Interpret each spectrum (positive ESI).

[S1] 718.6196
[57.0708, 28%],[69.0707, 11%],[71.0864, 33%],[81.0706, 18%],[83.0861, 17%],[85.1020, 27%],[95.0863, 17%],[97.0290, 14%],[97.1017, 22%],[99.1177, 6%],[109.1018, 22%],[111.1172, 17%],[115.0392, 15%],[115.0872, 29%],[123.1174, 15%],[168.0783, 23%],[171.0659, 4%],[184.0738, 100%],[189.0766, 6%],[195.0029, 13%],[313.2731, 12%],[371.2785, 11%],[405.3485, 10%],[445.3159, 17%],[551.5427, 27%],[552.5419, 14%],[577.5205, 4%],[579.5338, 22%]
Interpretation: By mass alone: 115.0872 C5H11N2O+, 71.0864 C5H11+, 57.0708 C4H9+. Formula: undetermined. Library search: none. RT 1126 s.

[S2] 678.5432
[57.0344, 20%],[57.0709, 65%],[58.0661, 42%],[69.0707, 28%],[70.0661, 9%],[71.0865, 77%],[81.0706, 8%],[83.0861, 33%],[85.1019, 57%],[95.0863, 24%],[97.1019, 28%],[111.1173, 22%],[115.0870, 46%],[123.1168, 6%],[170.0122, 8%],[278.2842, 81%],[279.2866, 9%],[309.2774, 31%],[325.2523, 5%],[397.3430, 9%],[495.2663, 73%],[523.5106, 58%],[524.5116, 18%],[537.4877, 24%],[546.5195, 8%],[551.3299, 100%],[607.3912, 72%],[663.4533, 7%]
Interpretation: By mass alone: 115.0870 C5H11N2O+, 85.1019 C6H13+, 71.0865 C5H11+. Formula: undetermined. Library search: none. RT 1119 s.

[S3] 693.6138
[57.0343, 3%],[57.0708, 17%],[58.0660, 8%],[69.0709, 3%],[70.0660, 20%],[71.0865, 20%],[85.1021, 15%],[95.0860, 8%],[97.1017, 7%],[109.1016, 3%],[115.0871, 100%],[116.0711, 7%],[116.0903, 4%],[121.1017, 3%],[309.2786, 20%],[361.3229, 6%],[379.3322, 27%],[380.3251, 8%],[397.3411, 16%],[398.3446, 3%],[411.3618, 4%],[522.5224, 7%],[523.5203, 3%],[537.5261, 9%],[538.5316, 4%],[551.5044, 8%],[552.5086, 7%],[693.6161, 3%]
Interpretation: [M+H]+ of C42H80N2O5; a weak lead is CCCCCCCCC=CCCCCCCCCCCCC(=O)OC(CCCCCCC)CCCCCCC(=O)NC(CCCN)C(=O)O or something close to it. Likely class: Carboxylic acids and derivatives. RT 1124 s.

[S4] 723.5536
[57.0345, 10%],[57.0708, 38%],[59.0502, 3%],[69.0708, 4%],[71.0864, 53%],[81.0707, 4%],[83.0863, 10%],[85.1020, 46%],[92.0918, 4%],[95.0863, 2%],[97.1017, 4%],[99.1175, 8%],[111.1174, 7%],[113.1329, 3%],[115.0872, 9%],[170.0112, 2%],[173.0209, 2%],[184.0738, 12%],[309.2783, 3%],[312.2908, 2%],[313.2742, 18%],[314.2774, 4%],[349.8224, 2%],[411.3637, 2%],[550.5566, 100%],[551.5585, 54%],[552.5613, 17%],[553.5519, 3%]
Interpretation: By mass alone: 85.1020 C6H13+, 83.0863 C6H11+, 71.0864 C5H11+. Candidate ion formulas, none certain: C41H75N2O8+ (78% of fragment height). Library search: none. RT 1126 s.

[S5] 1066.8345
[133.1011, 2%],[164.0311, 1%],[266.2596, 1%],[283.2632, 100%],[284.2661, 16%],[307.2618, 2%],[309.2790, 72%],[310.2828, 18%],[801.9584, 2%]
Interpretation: Likely formula C58H112O15 ([M+NH4]+, ion C58H116NO15+). RT 1116 s.
Candidates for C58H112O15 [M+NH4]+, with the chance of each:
  CCCCCCCCC=CCCCCCCCC(=O)OCCOCCOCCOCCOCCOCCOCCOCCOCCOCCOCCOCCOC(=O)CCCCCCCCCCCCCCC (in silico): 18%
  something else: 82%

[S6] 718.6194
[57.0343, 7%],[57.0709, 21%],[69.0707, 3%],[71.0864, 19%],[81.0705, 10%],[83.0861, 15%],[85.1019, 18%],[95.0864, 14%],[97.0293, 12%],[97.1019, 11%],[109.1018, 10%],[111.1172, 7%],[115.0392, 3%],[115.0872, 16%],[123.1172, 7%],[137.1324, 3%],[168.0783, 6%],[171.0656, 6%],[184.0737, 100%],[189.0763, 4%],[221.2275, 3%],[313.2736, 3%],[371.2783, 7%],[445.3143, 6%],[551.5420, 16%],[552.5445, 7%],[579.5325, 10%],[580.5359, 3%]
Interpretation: By mass alone: 115.0872 C5H11N2O+, 85.1019 C6H13+, 71.0864 C5H11+. Formula: undetermined. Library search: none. RT 1109 s.

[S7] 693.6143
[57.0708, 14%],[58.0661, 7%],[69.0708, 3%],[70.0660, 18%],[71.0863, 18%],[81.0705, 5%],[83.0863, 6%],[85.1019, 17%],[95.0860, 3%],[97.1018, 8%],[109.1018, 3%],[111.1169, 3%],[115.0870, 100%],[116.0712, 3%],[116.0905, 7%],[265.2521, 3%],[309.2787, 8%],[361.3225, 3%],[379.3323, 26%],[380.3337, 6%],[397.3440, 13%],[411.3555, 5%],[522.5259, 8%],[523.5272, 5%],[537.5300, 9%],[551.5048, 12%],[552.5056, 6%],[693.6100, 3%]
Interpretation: [M+H]+ of C42H80N2O5; a weak lead is CCCCCCCCC=CCCCCCCCCCCCC(=O)OC(CCCCCCC)CCCCCCC(=O)NC(CCCN)C(=O)O or something close to it. Likely class: Carboxylic acids and derivatives. RT 1129 s.

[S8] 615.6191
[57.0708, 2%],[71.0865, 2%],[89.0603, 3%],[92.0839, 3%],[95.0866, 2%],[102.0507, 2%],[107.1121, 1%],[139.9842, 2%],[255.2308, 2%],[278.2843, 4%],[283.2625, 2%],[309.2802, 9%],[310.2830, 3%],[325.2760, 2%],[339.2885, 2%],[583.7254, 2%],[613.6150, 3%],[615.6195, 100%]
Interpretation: By mass alone: 95.0866 C7H11+, 89.0603 C4H9O2+, 71.0865 C5H11+. Commonly read as 89.0603 (polyethylene glycol unit), though other structures fit. Formula: undetermined. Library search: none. RT 1114 s.

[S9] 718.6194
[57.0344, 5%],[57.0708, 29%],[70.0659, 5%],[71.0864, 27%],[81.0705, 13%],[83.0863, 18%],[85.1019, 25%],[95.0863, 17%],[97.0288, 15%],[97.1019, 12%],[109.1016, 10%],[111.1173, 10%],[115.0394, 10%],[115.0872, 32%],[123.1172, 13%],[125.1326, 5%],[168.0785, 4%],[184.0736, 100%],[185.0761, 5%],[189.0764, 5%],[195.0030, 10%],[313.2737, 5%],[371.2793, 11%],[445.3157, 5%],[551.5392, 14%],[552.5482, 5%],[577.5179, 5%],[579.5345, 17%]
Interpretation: By mass alone: 115.0872 C5H11N2O+, 71.0864 C5H11+, 57.0708 C4H9+. Formula: undetermined. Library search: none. RT 1122 s.

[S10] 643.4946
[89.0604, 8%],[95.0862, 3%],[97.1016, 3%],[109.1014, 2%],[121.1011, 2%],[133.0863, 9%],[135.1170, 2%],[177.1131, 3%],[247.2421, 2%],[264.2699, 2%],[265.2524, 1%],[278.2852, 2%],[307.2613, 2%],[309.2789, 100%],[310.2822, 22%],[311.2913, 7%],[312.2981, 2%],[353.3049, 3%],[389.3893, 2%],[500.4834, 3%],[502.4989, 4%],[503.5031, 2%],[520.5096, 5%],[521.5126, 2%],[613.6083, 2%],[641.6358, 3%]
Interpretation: By mass alone: 133.0863 C6H13O3+, 89.0604 C4H9O2+. Formula: undetermined. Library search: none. RT 1126 s.

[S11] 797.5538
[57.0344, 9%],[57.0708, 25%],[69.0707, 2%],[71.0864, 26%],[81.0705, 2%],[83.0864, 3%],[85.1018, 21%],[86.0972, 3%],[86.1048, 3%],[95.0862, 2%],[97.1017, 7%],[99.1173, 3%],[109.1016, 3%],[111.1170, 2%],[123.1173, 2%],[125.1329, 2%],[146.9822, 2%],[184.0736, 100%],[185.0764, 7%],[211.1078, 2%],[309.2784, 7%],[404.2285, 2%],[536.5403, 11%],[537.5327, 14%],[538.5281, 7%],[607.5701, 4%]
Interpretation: By mass alone: 85.1018 C6H13+, 71.0864 C5H11+, 57.0708 C4H9+. Formula: undetermined. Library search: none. RT 1110 s.

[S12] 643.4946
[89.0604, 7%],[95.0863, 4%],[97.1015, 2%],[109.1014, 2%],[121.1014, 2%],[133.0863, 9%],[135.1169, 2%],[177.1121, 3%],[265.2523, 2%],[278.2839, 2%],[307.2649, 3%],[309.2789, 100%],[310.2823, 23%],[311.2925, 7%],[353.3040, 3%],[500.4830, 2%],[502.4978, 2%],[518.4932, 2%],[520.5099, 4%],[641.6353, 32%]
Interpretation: By mass alone: 133.0863 C6H13O3+, 89.0604 C4H9O2+. Formula: undetermined. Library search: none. RT 1123 s.

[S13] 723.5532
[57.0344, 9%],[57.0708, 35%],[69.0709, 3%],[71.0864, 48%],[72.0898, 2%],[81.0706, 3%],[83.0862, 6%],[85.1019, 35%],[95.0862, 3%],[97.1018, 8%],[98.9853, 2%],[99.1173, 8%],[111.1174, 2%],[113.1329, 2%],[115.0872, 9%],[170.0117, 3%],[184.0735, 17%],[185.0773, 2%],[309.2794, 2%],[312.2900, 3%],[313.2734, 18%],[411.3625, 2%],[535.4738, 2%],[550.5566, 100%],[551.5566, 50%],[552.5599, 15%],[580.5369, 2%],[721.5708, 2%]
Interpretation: By mass alone: 85.1019 C6H13+, 71.0864 C5H11+, 57.0708 C4H9+. Candidate ion formulas, none certain: C41H75N2O8+ (92% of fragment height). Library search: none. RT 1114 s.

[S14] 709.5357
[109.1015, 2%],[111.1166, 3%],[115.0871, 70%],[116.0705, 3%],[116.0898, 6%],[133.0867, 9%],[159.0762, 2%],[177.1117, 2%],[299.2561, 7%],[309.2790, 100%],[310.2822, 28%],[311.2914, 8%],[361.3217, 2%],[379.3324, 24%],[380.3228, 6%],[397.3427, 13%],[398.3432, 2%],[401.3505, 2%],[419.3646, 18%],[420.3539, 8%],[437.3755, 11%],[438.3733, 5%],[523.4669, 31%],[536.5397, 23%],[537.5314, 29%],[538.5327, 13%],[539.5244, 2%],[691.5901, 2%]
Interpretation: By mass alone: 133.0867 C6H13O3+, 115.0871 C5H11N2O+. Formula: undetermined. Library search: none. RT 1109 s.

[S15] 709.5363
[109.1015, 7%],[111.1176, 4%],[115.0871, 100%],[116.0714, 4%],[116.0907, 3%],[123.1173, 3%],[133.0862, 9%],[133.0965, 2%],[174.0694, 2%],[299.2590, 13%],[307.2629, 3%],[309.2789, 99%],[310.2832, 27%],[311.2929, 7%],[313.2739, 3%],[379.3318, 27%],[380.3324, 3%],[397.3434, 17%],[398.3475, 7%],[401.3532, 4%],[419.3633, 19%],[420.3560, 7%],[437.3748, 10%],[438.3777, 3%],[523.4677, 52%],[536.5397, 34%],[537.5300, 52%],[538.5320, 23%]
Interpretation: By mass alone: 115.0871 C5H11N2O+, 109.1015 C8H13+. Formula: undetermined. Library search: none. RT 1122 s.

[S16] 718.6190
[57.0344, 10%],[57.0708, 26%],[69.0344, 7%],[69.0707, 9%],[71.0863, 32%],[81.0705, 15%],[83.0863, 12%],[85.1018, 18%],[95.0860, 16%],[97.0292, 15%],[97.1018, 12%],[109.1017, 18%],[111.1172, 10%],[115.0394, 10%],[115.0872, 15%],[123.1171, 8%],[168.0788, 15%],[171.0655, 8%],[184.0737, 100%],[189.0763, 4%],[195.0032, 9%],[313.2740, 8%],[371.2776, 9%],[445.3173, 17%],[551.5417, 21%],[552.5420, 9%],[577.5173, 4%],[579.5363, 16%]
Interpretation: By mass alone: 109.1017 C8H13+, 71.0863 C5H11+, 57.0708 C4H9+. Formula: undetermined. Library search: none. RT 1113 s.

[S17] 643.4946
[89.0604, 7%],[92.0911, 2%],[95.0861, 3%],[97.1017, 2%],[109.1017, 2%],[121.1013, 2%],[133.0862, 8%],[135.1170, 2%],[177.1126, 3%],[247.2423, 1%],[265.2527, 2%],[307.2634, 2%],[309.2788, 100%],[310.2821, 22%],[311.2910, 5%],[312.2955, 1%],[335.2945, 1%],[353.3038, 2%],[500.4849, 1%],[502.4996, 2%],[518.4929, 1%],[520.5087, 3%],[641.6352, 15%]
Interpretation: By mass alone: 133.0862 C6H13O3+, 89.0604 C4H9O2+. Formula: undetermined. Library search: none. RT 1110 s.

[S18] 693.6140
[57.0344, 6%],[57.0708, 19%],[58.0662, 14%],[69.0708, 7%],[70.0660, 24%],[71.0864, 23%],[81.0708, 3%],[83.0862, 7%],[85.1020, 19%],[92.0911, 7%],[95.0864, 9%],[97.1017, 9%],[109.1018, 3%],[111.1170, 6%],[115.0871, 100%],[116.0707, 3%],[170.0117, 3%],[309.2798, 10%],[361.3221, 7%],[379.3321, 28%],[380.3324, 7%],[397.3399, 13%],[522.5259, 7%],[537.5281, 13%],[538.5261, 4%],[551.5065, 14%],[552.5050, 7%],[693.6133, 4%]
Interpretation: [M+H]+ of C42H80N2O5; a weak lead is CCCCCCCCC=CCCCCCCCCCCCC(=O)OC(CCCCCCC)CCCCCCC(=O)NC(CCCN)C(=O)O or something close to it. Likely class: Carboxylic acids and derivatives. RT 1117 s.

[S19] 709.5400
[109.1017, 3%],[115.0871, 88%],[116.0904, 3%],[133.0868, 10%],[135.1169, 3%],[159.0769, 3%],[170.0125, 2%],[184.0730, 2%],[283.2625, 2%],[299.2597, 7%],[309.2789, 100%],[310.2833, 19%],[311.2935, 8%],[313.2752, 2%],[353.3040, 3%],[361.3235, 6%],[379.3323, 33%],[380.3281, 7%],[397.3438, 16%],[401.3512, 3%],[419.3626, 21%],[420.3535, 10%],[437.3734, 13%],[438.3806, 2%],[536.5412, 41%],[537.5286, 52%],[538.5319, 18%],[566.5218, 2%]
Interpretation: By mass alone: 133.0868 C6H13O3+, 115.0871 C5H11N2O+. Formula: undetermined. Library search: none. RT 1121 s.

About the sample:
Source: Theonella swinhoei
Instrument: Q Exactive
Preparation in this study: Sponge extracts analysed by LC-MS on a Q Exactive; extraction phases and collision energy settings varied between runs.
Extract: 2-phase extraction
Title: Theonella swinhoei (white chemotype)
Accession: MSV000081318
